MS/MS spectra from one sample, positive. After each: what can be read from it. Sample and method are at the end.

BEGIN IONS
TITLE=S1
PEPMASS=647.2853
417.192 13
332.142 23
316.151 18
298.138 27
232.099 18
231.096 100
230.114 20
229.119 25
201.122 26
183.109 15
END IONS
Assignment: Tentative composition C26H43N6O13+. This scan alone may not settle the call. Eluted at 2.2 min.
Assigned peaks: 417.192 = C12H29N6O10+ | 229.119 = C11H13N6+ | 183.109 = C4H15N4O4+

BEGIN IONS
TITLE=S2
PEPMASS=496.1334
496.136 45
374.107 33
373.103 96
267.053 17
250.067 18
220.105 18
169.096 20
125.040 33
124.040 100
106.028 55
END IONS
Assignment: Likely formula C24H21N3O9 ([M+H]+, ion C24H22N3O9+). This scan alone may not settle the call. Eluted at 2.9 min.
Structure candidates for C24H21N3O9 [M+H]+, most likely first: 0.12 O=C(OC1C(O)C(O)C(O)C(OC(=O)c2cccnc2)C1OC(=O)c1cccnc1)c1cccnc1 | 0.12 O=C(OC1C(O)C(O)C(OC(=O)c2cccnc2)C(OC(=O)c2cccnc2)C1O)c1cccnc1 | 0.11 O=C(OCC1OC(OC(=O)c2cccnc2)C(O)C(OC(=O)c2cccnc2)C1O)c1cccnc1 | 0.65 not listed
Assigned peaks: 496.136 = C24H22N3O9+ (precursor) | 373.103 = C18H17N2O7+ | 250.067 = C7H12N3O7+ | 169.096 = C8H13N2O2+ | 124.040 = C6H6NO2+ | 106.028 = C6H4NO+

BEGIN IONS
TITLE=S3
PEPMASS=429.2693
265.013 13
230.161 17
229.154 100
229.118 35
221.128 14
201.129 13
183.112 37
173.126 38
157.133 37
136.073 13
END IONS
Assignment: Likely formula C20H36N4O6 ([M+H]+, ion C20H37N4O6+). This scan alone may not settle the call. Eluted at 3.2 min.
Structure candidates for C20H36N4O6 [M+H]+, most likely first: 0.06 CCC(C)C(NC(=O)C1CCCN1C(=O)C(NC(=O)C(N)C(C)O)C(C)C)C(=O)O (in silico) | 0.05 CC(C)CC(NC(=O)C1CCCN1C(=O)C(NC(=O)C(N)C(C)O)C(C)C)C(=O)O (in silico) | 0.89 not listed
Assigned peaks: 229.154 = C11H21N2O3+ | 229.118 = C10H17N2O4+ | 221.128 = C12H17N2O2+ | 183.112 = C9H15N2O2+ | 157.133 = C8H17N2O+

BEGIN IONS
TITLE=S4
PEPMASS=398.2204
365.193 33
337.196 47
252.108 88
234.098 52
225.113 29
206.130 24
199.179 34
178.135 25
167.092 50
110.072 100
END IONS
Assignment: No formula scored well. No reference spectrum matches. Eluted at 3.5 min.

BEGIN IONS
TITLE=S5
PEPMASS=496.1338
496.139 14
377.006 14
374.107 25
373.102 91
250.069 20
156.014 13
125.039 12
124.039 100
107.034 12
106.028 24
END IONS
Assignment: Likely formula C24H21N3O9 ([M+H]+, ion C24H22N3O9+). This scan alone may not settle the call. Eluted at 3.6 min.
Structure candidates for C24H21N3O9 [M+H]+, most likely first: 0.14 O=C(OC1C(O)C(O)C(O)C(OC(=O)c2cccnc2)C1OC(=O)c1cccnc1)c1cccnc1 | 0.14 O=C(OC1C(O)C(O)C(OC(=O)c2cccnc2)C(OC(=O)c2cccnc2)C1O)c1cccnc1 | 0.13 O=C(OCC1OC(OC(=O)c2cccnc2)C(O)C(OC(=O)c2cccnc2)C1O)c1cccnc1 | 0.59 not listed
Assigned peaks: 373.102 = C18H17N2O7+ | 250.069 = C12H12NO5+ | 156.014 = C2H6NO7+ | 124.039 = C6H6NO2+ | 106.028 = C6H4NO+

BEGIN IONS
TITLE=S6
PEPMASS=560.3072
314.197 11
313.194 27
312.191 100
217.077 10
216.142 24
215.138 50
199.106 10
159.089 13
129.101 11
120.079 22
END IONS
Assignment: Likely formula C28H41N5O7 ([M+H]+, ion C28H42N5O7+). This scan alone may not settle the call. Eluted at 3.8 min.
Structure candidates for C28H41N5O7 [M+H]+, most likely first: 0.19 CC(C)C(NC(=O)C1CCCN1C(=O)C1CCCN1C(=O)C(NC(=O)C(N)Cc1ccccc1)C(C)O)C(=O)O (in silico) | 0.81 not listed
Assigned peaks: 312.191 = C15H26N3O4+ | 215.138 = C10H19N2O3+ | 199.106 = C7H13N5O2+• | 129.101 = C6H13N2O+ | 120.079 = C8H10N+

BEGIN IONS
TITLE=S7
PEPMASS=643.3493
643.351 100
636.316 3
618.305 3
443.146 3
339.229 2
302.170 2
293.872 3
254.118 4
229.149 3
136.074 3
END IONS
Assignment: Tentative composition C27H56NaO15+. This ion alone may not settle the call. Eluted at 3.9 min.

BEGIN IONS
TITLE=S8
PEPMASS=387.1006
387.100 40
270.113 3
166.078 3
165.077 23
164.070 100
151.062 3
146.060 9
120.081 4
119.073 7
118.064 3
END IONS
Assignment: [M+H]+ of C19H18N2O5S; best candidate, uncertain: O=C(O)Cc1ccc(CCOc2ccc(CC3SC(=O)NC3=O)cc2)nc1. Likely class: Phenol ethers. Eluted at 4.0 min.
Structure candidates for C19H18N2O5S [M+H]+, most likely first: 0.63 O=C(O)Cc1ccc(CCOc2ccc(CC3SC(=O)NC3=O)cc2)nc1 | 0.37 not listed
Assigned peaks: 387.100 = C19H19N2O5S+ (precursor) | 164.070 = C9H10NO2+ | 146.060 = C9H8NO+ | 120.081 = C8H10N+

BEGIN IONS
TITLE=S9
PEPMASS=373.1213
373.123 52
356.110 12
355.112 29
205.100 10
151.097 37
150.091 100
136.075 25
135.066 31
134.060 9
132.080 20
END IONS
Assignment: [M+H]+ of C19H20N2O4S; best candidate, uncertain: Hydroxypioglitazone, CC(O)c1ccc(CCOc2ccc(CC3SC(=O)NC3=O)cc2)nc1. Eluted at 4.0 min.
Structure candidates for C19H20N2O4S [M+H]+, most likely first: 0.53 Hydroxypioglitazone, CC(O)c1ccc(CCOc2ccc(CC3SC(=O)NC3=O)cc2)nc1 | 0.10 CCc1ccc(C(O)COc2ccc(CC3SC(=O)NC3=O)cc2)nc1 | 0.07 CCc1ccc(CCOc2ccc(CC3SC(=O)NC3=O)cc2)[n+]([O-])c1 | 0.30 not listed
Assigned peaks: 373.123 = C19H21N2O4S+ (precursor) | 355.112 = C19H19N2O3S+ (loss of H2O) | 150.091 = C9H12NO+ | 136.075 = C8H10NO+ | 134.060 = C8H8NO+ | 132.080 = C9H10N+

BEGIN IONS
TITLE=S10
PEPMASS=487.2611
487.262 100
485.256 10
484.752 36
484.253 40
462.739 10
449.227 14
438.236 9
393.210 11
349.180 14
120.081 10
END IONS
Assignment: Low-mass fragments fit 120.081 C8H10N+. Often a marker: 120.081 (phenylalanine immonium); isomers are possible. No formula scored well. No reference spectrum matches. Eluted at 4.6 min.

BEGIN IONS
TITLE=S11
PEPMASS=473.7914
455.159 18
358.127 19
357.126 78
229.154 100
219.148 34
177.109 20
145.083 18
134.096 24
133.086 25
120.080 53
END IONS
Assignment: Low-mass fragments fit 134.096 C9H12N+, 120.080 C8H10N+. Often a marker: 120.080 (phenylalanine immonium); isomers are possible. No formula scored well. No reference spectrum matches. Eluted at 4.6 min.

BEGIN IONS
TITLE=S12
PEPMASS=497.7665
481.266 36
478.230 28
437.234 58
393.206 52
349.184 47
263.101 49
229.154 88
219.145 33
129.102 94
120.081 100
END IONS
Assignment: Low-mass fragments fit 120.081 C8H10N+. Often a marker: 120.081 (phenylalanine immonium); isomers are possible. No formula scored well. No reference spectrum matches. Eluted at 4.6 min.

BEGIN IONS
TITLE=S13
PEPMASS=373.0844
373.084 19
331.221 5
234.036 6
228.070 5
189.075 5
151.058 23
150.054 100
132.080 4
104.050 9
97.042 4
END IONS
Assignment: [M+H]+ of C18H16N2O5S; best candidate, uncertain: O=C1NC(=O)C(Cc2ccc(OCCc3ccc(C(=O)O)cn3)cc2)S1. Eluted at 4.9 min.
Structure candidates for C18H16N2O5S [M+H]+, most likely first: 0.55 O=C1NC(=O)C(Cc2ccc(OCCc3ccc(C(=O)O)cn3)cc2)S1 | 0.45 not listed
Assigned peaks: 373.084 = C18H17N2O5S+ (precursor) | 234.036 = C15H8NS+ | 150.054 = C8H8NO2+ | 132.080 = C9H10N+ | 104.050 = C7H6N+

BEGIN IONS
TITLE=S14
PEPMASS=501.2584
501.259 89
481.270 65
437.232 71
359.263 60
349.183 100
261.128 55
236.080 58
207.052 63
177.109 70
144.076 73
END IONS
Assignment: Tentative composition C23H43NaO8P+. This ion alone may not settle the call. Eluted at 5.1 min.

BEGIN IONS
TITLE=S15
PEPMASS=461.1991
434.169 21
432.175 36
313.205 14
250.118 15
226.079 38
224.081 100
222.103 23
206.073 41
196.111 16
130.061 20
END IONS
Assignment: The ion is C28H30ClN2O2+. This ion alone may not settle the call. Eluted at 5.7 min.

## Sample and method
The study covers: Homo sapiens, Rattus norvegicus
Mass spectrometer: maXis
Preparation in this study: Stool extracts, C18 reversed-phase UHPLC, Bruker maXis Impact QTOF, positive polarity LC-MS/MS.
Material: stool
Method: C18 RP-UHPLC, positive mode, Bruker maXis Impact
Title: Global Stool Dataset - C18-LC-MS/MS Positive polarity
Keywords: Stool
MassIVE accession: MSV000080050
